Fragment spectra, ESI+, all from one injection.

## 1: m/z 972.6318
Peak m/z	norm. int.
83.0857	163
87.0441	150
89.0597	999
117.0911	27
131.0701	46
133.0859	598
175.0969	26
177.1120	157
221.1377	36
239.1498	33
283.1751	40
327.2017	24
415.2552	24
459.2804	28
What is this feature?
Tentative composition C44H94NO21+. Confidence 0.58. tR 3.9 min.
Peak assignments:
  83.0857 = C6H11+
  87.0441 = C4H7O2+
  89.0597 = C4H9O2+
  131.0701 = C6H11O3+
  133.0859 = C6H13O3+
  177.1120 = C8H17O4+

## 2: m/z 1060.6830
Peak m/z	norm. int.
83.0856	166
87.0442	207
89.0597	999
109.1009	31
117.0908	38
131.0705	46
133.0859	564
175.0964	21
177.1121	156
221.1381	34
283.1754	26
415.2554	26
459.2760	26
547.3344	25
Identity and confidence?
Likely formula C48H98O23 ([M+NH4]+, ion C48H102NO23+). Likely class: Organooxygen compounds. Confidence 0.74. tR 4.0 min.
Peak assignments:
  83.0856 = C6H11+
  87.0442 = C4H7O2+
  89.0597 = C4H9O2+
  131.0705 = C6H11O3+
  133.0859 = C6H13O3+
  177.1121 = C8H17O4+

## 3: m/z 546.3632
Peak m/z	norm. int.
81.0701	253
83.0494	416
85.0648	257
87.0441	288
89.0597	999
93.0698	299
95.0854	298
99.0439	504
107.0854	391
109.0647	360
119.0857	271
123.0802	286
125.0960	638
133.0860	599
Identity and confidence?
Tentative composition C28H52NO9+. This ion alone may not settle the call. Confidence 0.62. tR 4.3 min.
Peak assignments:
  81.0701 = C6H9+
  83.0494 = C5H7O+
  85.0648 = C5H9O+
  87.0441 = C4H7O2+
  89.0597 = C4H9O2+
  93.0698 = C7H9+
  95.0854 = C7H11+
  99.0439 = C5H7O2+
  107.0854 = C8H11+
  109.0647 = C7H9O+
  119.0857 = C9H11+
  123.0802 = C8H11O+
  125.0960 = C8H13O+
  133.0860 = C6H13O3+

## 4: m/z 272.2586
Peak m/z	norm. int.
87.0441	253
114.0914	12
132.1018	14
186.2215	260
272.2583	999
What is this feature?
Likely 3-carboxypropyl-decyl-dimethylazanium, CCCCCCCCCC[N+](C)(C)CCCC(=O)O or a close isomer (C16H34NO2, [M]+). Likely class: Fatty Acyls. Confidence 0.76. tR 4.4 min.
Peak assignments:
  87.0441 = C4H7O2+ loss of C12H27N
  114.0914 = C6H12NO+ loss of C10H22O
  132.1018 = C6H14NO2+ loss of C10H20
  186.2215 = C12H28N+ loss of C4H6O2
  272.2583 = C16H34NO2+ precursor
Possible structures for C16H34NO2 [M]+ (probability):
  3-carboxypropyl-decyl-dimethylazanium, CCCCCCCCCC[N+](C)(C)CCCC(=O)O 0.76
  not listed 0.24

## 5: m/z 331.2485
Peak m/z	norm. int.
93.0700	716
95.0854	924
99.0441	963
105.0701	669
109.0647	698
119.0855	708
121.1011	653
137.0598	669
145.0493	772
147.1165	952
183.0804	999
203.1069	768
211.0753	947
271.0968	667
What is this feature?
Tentative composition C18H35O5+. This spectrum alone may not be enough to confirm it. Confidence 0.56. tR 4.4 min.
Peak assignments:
  93.0700 = C7H9+
  95.0854 = C7H11+
  99.0441 = C5H7O2+
  105.0701 = C8H9+
  109.0647 = C7H9O+
  119.0855 = C9H11+
  121.1011 = C9H13+
  137.0598 = C8H9O2+ loss of C10H26O3
  145.0493 = C6H9O4+ loss of C12H26O
  147.1165 = C11H15+ loss of C7H20O5

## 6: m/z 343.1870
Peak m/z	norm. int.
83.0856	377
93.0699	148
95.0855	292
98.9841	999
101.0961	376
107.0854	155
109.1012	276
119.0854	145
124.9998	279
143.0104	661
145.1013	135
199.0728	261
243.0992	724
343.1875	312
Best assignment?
[M+H]+ of C14H31O7P; best candidate, uncertain: bis(2-butoxyethyl) 2-hydroxyethyl phosphate, CCCCOCCOP(=O)(OCCO)OCCOCCCC. Likely class: Organic phosphoric acids and derivatives. Confidence 0.56. tR 4.5 min.
Peak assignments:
  83.0856 = C6H11+
  93.0699 = C7H9+
  95.0855 = C7H11+
  98.9841 = H4O4P+
  101.0961 = C6H13O+
  107.0854 = C8H11+
  109.1012 = C8H13+
  119.0854 = C9H11+
  124.9998 = C2H6O4P+
  143.0104 = C2H8O5P+
  145.1013 = C11H13+ loss of C3H19O7P
  199.0728 = C6H16O5P+ loss of C8H16O2
  243.0992 = C8H20O6P+ loss of C6H12O
  343.1875 = C14H32O7P+ precursor
Possible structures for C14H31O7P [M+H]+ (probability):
  bis(2-butoxyethyl) 2-hydroxyethyl phosphate, CCCCOCCOP(=O)(OCCO)OCCOCCCC 0.56
  CCCCOCCOCCOP(=O)(O)OCCOCCCC (in silico) 0.05
  not listed 0.39

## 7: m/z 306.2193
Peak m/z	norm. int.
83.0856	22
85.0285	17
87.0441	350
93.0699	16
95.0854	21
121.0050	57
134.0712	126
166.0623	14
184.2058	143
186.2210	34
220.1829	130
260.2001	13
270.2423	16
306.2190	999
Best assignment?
By mass alone: 134.0712 C7H8N3+, 95.0854 C7H11+, 87.0441 C4H7O2+, 83.0856 C6H11+. tR 4.5 min.

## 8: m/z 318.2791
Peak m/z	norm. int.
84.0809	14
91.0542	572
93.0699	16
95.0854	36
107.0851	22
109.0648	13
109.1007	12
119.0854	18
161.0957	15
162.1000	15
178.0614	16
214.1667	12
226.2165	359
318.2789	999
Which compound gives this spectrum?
Likely formula C21H36NO ([M]+, ion C21H36NO+). Likely class: Benzene and substituted derivatives. Confidence 0.89. tR 4.5 min.
Peak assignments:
  91.0542 = C7H7+
  95.0854 = C7H11+
  226.2165 = C14H28NO+ loss of C7H8
  318.2789 = C21H36NO+ precursor
Possible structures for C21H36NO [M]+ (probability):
  CC(=O)CCCCCCCCCC[N+](C)(C)Cc1ccccc1 (in silico) 0.23
  not listed 0.77

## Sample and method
Study organism: Homo sapiens
Instrument: Q Exactive
Material: surface swab
Setting: house
Extract: ethanol
Data set: Homechem LCMS data
